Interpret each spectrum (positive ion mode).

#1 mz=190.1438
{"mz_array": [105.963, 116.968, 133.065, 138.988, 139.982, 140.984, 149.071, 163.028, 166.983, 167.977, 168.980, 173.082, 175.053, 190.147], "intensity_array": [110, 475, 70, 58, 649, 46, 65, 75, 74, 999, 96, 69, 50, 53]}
Ion formula probably C9H20NO3+. This spectrum alone may not be enough to confirm it. Much of the strong signal is not assigned to this ion. Eluted at 100 s.

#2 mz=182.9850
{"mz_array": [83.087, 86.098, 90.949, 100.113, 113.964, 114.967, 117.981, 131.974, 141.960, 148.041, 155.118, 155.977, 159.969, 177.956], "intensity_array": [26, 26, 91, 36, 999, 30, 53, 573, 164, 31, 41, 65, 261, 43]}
Likely inorganic or metal-containing ion. Eluted at 101 s.

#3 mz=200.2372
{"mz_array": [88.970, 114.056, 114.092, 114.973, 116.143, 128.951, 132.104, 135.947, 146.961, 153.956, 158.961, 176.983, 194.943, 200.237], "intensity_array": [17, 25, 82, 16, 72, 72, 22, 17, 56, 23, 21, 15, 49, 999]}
Ion formula probably C13H30N+. This scan alone may not settle the call. Eluted at 98 s.

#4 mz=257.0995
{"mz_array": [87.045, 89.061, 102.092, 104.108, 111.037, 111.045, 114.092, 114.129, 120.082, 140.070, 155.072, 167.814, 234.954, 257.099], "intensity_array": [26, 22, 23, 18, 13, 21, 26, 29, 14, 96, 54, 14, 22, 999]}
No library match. Formula: undetermined. Fragments with one fitting formula: 114.129 C7H16N+, 104.108 C5H14NO+, 89.061 C4H9O2+, 87.045 C4H7O2+. Commonly read as 104.108 (choline), 89.061 (polyethylene glycol unit), though other structures fit. Eluted at 97 s.

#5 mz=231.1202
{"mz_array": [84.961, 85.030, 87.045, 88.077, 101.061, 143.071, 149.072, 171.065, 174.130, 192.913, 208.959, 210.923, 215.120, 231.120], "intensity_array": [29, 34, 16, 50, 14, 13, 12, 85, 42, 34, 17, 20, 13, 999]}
Ion formula probably C9H20NaO5+. This scan alone may not settle the call. Eluted at 97 s.

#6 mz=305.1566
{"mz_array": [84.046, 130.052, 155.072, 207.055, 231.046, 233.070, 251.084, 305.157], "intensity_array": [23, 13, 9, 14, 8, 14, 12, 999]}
Ion formula probably C12H26NaO7+. This scan alone may not settle the call. Eluted at 96 s.

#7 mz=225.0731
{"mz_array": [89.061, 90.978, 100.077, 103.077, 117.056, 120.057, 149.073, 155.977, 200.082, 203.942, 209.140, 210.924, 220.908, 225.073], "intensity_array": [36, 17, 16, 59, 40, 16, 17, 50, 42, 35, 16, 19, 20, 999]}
The ion is C9H14NaO5+. Another ion of the same compound would help confirm this. Eluted at 102 s.

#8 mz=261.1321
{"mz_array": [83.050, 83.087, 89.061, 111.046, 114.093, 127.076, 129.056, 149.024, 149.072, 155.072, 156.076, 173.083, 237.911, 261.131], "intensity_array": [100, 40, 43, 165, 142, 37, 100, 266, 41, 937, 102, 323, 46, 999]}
Likely magnesium adduct ion: MgC12H19N3O2+. Eluted at 101 s.

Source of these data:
Organism or sample type: Homo sapiens
MS platform: Q Exactive
Preparation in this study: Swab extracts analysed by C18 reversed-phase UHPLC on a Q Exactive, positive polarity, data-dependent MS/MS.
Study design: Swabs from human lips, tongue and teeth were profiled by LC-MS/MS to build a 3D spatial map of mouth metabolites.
Material: mouth swab
Method: C18 RP-UHPLC, Q Exactive, positive mode
Dataset: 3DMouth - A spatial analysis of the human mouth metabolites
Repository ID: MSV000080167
